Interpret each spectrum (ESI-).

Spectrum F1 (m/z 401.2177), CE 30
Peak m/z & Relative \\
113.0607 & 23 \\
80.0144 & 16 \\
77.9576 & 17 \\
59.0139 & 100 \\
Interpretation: Tentative composition C20H33O8-. Estimated probability 0.89. The spectrum may be mixed. Elutes at 12.4 min.
Peak assignments: m/z 59.0139 C2H3O2-; m/z 113.0607 C6H9O2-

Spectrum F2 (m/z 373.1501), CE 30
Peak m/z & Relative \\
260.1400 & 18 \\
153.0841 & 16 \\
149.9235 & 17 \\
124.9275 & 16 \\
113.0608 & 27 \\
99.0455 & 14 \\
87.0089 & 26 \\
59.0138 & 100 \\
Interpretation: Tentative composition C17H25O9-. Estimated probability 0.81. The spectrum may be mixed. Elutes at 12.8 min.
Peak assignments: m/z 59.0138 C2H3O2-; m/z 87.0089 C3H3O3-; m/z 99.0455 C5H7O2-; m/z 113.0608 C6H9O2-

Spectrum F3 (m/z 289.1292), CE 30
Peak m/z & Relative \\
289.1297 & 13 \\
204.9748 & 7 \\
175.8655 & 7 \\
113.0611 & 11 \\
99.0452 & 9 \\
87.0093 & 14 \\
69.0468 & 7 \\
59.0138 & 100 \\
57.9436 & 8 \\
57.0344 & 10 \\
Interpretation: Tentative composition C13H21O7-. Estimated probability 0.77. The spectrum may be mixed. Elutes at 12.7 min.
Peak assignments: m/z 57.0344 C3H5O-; m/z 59.0138 C2H3O2-; m/z 87.0093 C3H3O3-; m/z 99.0452 C5H7O2-; m/z 113.0611 C6H9O2-; m/z 289.1297 C13H21O7- precursor

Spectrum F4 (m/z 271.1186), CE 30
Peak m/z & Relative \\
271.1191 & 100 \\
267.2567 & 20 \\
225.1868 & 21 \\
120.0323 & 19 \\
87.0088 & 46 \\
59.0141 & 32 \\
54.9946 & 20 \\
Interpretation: Ion formula C13H19O6-; adduct and structure open. A better scan would help confirm this. Elutes at 12.5 min.

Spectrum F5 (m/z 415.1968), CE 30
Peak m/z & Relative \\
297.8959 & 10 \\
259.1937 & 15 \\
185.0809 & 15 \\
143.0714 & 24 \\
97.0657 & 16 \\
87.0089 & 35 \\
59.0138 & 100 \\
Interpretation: Tentative composition C20H31O9-. Estimated probability 0.71. The spectrum may be mixed. Elutes at 12.6 min.
Peak assignments: m/z 59.0138 C2H3O2-; m/z 87.0089 C3H3O3-; m/z 97.0657 C6H9O-; m/z 143.0714 C7H11O3-; m/z 185.0809 C9H13O4-

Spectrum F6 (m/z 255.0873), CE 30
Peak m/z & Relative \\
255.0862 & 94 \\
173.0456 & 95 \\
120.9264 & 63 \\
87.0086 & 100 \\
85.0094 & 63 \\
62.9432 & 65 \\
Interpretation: Ion formula C12H15O6-; adduct and structure open. A better scan would help confirm this. Estimated probability 0.95. The spectrum may be mixed. Elutes at 12.8 min.
Peak assignments: m/z 87.0086 C3H3O3-; m/z 173.0456 C7H9O5- loss of C5H6O; m/z 255.0862 C12H15O6- precursor

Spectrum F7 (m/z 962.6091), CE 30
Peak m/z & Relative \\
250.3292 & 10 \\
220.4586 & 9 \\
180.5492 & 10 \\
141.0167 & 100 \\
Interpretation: Tentative composition C51H90NNaO12P-. This ion alone may not settle the call. Estimated probability 0.82. Elutes at 12.8 min.
Peak assignments: m/z 141.0167 C4H6NaO4-

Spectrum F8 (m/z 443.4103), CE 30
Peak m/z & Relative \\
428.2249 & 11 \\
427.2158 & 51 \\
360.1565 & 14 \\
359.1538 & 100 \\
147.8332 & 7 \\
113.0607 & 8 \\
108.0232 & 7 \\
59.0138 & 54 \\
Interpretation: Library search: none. No confident formula. The spectrum may be mixed. Elutes at 12.5 min.

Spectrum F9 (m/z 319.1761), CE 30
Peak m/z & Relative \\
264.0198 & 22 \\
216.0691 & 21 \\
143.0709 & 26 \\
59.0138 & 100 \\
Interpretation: Tentative composition C15H27O7-. Estimated probability 0.81. The spectrum may be mixed. Elutes at 12.3 min.
Peak assignments: m/z 59.0138 C2H3O2-; m/z 143.0709 C7H11O3-

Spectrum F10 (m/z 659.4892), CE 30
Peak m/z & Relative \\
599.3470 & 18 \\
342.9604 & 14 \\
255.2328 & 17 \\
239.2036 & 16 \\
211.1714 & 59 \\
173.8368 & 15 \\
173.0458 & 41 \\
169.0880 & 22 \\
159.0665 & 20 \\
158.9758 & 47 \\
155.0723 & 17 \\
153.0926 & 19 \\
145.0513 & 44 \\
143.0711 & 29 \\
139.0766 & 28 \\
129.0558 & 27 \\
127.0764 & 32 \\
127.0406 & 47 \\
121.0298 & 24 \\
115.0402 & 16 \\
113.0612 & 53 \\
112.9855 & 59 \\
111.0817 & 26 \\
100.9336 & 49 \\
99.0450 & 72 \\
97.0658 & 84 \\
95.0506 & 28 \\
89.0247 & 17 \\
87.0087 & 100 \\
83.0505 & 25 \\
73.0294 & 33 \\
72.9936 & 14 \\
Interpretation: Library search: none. No confident formula. Elutes at 12.7 min.

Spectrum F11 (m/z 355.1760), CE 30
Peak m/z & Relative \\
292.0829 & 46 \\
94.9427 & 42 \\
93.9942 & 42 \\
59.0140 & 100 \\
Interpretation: Tentative composition C18H27O7-. A better scan would help confirm this. The spectrum may be mixed. Elutes at 12.4 min.

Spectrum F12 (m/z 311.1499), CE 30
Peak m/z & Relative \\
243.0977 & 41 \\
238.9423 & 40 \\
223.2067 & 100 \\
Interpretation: Tentative composition C16H23O6-. This ion alone may not settle the call. The spectrum may be mixed. Elutes at 12.3 min.

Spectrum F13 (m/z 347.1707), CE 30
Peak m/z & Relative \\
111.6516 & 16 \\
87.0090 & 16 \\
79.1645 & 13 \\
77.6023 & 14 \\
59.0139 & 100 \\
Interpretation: Ion formula C16H27O8-; adduct and structure open. Estimated probability 0.98. Elutes at 12.6 min.
Peak assignments: m/z 59.0139 C2H3O2-; m/z 87.0090 C3H3O3-

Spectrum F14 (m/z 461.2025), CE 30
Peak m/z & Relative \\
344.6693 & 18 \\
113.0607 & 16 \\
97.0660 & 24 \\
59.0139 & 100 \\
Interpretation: Tentative composition C21H33O11-. Estimated probability 0.86. The spectrum may be mixed. Elutes at 12.8 min.
Peak assignments: m/z 59.0139 C2H3O2-; m/z 97.0660 C6H9O-; m/z 113.0607 C6H9O2-

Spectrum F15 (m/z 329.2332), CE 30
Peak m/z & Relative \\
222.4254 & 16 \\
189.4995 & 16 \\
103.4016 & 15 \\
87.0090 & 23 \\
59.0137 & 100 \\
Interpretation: Ion formula C18H33O5-; adduct and structure open. Estimated probability 0.92. The spectrum may be mixed. Elutes at 12.8 min.
Peak assignments: m/z 59.0137 C2H3O2-; m/z 87.0090 C3H3O3-

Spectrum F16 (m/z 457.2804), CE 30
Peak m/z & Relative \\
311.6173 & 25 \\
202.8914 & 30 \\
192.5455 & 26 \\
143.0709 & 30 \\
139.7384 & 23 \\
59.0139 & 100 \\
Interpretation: Tentative composition C24H41O8-. A better scan would help confirm this. Estimated probability 0.71. The spectrum may be mixed. Elutes at 12.6 min.
Peak assignments: m/z 59.0139 C2H3O2-; m/z 143.0709 C7H11O3-

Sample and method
Source: Caenorhabditis elegans
Mass spectrometer: Thermo Orbitrap ID-X Tribrid
Study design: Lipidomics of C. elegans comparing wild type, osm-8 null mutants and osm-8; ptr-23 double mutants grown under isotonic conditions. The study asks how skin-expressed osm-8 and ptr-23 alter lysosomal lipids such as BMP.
Sample: material: whole worms (day 1 adults); genotype: osm-8(dr170) ptr-23(dr180) double mutant; time: day 1 adult; method: negative mode lipidomics, C18; medium: NGM plates with OP50, 51 mM NaCl
Study: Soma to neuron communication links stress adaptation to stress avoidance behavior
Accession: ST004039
